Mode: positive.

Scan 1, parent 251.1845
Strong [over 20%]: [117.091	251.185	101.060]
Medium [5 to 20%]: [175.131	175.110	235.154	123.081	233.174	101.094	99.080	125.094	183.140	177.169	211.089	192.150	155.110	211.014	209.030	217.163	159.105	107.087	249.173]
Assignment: Tentative composition C12H27O5+. Retention 57 s.
Ranked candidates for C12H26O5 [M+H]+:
- Tetrapropylene glycol, CC(O)COC(C)COC(C)COC(C)CO 0.07
- CC(O)COC(C)COCC(C)OCC(C)O 0.04
- something else 0.89
Fragment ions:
- 251.185: C12H27O5+ (precursor)
- 235.154: C11H23O5+ loss of CH4
- 233.174: C12H25O4+ loss of H2O
- 123.081: C8H11O+ loss of C4H16O4
- 117.091: C6H13O2+ loss of C6H14O3
- 101.060: C5H9O2+ loss of C7H18O3
- 99.080: C6H11O+ loss of C6H16O4

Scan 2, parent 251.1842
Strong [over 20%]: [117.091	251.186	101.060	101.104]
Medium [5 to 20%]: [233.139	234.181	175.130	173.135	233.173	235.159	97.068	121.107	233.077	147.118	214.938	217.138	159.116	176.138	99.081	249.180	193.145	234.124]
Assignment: Neutral losses: H2O to 233.173. Tentative formulas, best first: C12H27O5+ (score 0.48, explains 37%). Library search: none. Retention 70 s.

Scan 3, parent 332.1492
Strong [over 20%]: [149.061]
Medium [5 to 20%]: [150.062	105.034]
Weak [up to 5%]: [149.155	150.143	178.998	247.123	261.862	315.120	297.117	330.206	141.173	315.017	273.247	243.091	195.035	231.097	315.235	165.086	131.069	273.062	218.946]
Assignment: [M+NH4]+ of C18H18O5, probably Diethylene glycol dibenzoate, O=C(OCCOCCOC(=O)c1ccccc1)c1ccccc1. This scan alone may not settle the call. Retention 51 s.
Ranked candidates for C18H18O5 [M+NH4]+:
- Diethylene glycol dibenzoate, O=C(OCCOCCOC(=O)c1ccccc1)c1ccccc1 0.73
- something else 0.27
Fragment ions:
- 149.061: C9H9O2+ loss of C9H13NO3
- 105.034: C7H5O+ benzoyl

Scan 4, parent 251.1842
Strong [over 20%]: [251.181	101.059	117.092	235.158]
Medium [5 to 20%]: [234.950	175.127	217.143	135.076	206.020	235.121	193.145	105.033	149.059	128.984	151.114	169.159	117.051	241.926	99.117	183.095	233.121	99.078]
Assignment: Fragments with one fitting formula: 99.117 C7H15+. Formula: undetermined. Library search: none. Retention 71 s.

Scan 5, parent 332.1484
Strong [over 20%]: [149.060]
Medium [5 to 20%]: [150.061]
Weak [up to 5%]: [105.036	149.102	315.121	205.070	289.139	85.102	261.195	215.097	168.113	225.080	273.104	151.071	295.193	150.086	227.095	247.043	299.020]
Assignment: Composition C18H22NO5+; not identified further. This scan alone may not settle the call. Retention 62 s.
Fragment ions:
- 149.060: C9H9O2+ loss of C9H13NO3

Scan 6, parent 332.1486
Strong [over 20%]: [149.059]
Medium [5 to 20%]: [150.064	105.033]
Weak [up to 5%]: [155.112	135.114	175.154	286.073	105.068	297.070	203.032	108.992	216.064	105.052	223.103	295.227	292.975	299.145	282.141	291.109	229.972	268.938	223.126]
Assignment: [M+NH4]+ of C18H18O5, probably Diethylene glycol dibenzoate, O=C(OCCOCCOC(=O)c1ccccc1)c1ccccc1. This scan alone may not settle the call. Retention 66 s.
Ranked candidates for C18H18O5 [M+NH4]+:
- Diethylene glycol dibenzoate, O=C(OCCOCCOC(=O)c1ccccc1)c1ccccc1 0.73
- something else 0.27
Fragment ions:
- 149.059: C9H9O2+ loss of C9H13NO3
- 105.033: C7H5O+ benzoyl

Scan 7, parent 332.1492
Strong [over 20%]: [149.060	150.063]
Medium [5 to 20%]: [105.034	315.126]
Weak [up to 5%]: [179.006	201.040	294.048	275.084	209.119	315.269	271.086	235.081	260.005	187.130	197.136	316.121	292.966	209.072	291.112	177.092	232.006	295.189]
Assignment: [M+NH4]+ of C18H18O5, probably Diethylene glycol dibenzoate, O=C(OCCOCCOC(=O)c1ccccc1)c1ccccc1. This scan alone may not settle the call. Retention 59 s.
Ranked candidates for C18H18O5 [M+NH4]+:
- Diethylene glycol dibenzoate, O=C(OCCOCCOC(=O)c1ccccc1)c1ccccc1 0.72
- something else 0.28
Fragment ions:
- 149.060: C9H9O2+ loss of C9H13NO3
- 105.034: C7H5O+ benzoyl

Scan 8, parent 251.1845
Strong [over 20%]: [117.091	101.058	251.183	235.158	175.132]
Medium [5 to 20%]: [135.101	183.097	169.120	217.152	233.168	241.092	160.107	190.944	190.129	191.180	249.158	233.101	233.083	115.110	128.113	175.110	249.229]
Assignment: Tentative composition C12H27O5+. Retention 73 s.

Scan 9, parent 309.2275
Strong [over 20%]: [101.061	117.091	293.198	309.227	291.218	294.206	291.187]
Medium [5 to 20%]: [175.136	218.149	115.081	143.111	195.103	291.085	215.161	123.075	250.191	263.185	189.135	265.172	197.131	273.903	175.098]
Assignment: Tentative composition C15H33O6+. This spectrum alone may not be enough to confirm it. Retention 58 s.

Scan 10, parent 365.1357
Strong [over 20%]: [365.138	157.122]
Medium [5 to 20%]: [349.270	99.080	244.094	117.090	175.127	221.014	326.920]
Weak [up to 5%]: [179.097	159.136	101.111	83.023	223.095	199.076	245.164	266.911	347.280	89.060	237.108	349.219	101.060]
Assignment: Composition C20H22NaO5+; not identified further. Another ion of the same compound would help confirm this. Retention 68 s.

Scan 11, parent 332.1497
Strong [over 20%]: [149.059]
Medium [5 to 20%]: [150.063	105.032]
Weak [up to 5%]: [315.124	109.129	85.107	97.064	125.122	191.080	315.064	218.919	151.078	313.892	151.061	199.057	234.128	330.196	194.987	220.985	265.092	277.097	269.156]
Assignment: Tentative composition C18H22NO5+. This scan alone may not settle the call. Retention 81 s.
Ranked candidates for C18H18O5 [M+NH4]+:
- Diethylene glycol dibenzoate, O=C(OCCOCCOC(=O)c1ccccc1)c1ccccc1 0.30
- something else 0.70
Fragment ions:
- 149.059: C9H9O2+ loss of C9H13NO3
- 105.032: C7H5O+

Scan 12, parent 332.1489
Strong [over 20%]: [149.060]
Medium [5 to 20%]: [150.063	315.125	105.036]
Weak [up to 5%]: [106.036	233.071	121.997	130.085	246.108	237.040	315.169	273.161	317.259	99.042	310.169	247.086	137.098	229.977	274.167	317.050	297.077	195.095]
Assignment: Composition C18H22NO5+; not identified further. This scan alone may not settle the call. Retention 63 s.
Fragment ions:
- 315.125: C18H19O5+ loss of NH3
- 149.060: C9H9O2+ loss of C9H13NO3

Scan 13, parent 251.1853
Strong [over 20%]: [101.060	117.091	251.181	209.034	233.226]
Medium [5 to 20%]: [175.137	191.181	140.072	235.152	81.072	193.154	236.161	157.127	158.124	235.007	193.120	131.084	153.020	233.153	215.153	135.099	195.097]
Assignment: Tentative composition C12H27O5+. Retention 55 s.
Fragment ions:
- 235.152: C11H23O5+ loss of CH4
- 131.084: C10H11+ loss of C2H16O5
- 117.091: C6H13O2+ loss of C6H14O3
- 101.060: C5H9O2+ loss of C7H18O3

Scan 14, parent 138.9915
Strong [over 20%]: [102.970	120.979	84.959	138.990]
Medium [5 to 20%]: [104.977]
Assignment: Probably not a sample metabolite as such: calcium adduct ion, CaCH7O5+. Retention 61 s.

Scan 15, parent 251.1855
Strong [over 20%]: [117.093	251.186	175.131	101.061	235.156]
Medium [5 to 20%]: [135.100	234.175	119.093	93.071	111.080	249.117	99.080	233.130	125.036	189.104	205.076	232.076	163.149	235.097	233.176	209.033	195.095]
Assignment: Fragments with one fitting formula: 135.100 C6H15O3+. Formula: undetermined. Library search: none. Retention 80 s.

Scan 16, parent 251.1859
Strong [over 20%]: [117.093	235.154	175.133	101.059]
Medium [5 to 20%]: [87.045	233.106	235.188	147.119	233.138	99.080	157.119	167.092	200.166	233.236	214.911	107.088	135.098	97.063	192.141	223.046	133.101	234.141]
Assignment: Formula: undetermined. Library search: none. Retention 74 s.

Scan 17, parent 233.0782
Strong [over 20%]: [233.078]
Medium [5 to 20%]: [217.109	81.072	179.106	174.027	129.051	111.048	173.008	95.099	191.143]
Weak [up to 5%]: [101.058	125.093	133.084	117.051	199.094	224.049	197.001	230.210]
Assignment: Tentative composition C11H14NaO4+. Another ion of the same compound would help confirm this. Retention 80 s.

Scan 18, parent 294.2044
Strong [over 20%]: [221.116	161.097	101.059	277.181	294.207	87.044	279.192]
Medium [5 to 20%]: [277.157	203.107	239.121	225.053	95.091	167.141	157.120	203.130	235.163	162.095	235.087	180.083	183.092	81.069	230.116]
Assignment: Tentative composition C17H28NO3+. Retention 79 s.

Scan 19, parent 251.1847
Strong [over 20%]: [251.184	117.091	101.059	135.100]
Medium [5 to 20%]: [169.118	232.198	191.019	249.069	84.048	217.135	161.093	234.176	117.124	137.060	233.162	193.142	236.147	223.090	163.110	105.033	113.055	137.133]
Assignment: Tentative composition C12H27O5+. This spectrum alone may not be enough to confirm it. Retention 68 s.

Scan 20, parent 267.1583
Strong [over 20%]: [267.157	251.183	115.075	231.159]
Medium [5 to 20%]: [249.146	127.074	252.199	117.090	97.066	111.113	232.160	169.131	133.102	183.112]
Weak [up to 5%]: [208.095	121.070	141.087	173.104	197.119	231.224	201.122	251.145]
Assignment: C15H23O4+; most likely C15H22O4 as [M+H]+. No structure assigned. Retention 63 s.

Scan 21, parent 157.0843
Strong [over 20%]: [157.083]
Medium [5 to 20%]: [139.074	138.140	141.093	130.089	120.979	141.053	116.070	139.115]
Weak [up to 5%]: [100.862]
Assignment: Neutral losses: H2O to 139.074. Fragments with one fitting formula: 116.070 C5H10NO2+. Formula: undetermined. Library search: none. Retention 77 s.

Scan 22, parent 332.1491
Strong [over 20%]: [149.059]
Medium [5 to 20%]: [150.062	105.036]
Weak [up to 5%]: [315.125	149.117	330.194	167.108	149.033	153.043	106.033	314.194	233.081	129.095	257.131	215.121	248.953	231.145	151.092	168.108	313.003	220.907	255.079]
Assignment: Tentative composition C18H22NO5+. This scan alone may not settle the call. Retention 71 s.
Fragment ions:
- 149.059: C9H9O2+ loss of C9H13NO3

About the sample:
MS platform: maXis
Preparation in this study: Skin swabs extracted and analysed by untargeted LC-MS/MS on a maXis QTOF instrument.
Run type: pooled QC
Title: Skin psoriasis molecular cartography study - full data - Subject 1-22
Keywords: Skin, Psoriasis
